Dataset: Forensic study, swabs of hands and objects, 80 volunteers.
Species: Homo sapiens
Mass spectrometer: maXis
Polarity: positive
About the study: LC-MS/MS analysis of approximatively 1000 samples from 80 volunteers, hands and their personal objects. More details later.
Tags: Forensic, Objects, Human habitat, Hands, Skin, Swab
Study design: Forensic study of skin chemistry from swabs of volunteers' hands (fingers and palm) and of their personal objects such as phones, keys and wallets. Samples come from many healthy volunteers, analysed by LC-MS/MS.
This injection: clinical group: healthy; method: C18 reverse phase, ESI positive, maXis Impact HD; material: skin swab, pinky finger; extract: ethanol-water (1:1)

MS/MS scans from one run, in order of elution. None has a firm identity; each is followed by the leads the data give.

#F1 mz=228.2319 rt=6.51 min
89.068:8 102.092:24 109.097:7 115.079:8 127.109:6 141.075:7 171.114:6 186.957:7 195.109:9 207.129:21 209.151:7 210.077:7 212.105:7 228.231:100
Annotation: Tentative composition C14H30NO+.

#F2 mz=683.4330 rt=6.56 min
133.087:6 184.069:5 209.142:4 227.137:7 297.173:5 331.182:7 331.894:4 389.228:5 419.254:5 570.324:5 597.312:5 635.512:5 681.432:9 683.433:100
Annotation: Tentative composition C35H64NaO11+. Another ion of the same compound would help confirm this.

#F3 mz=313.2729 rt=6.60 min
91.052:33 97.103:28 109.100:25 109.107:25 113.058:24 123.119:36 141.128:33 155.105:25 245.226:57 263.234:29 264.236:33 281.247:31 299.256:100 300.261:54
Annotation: Tentative composition C19H37O3+. Some main peaks are unassigned, so the spectrum may be mixed.
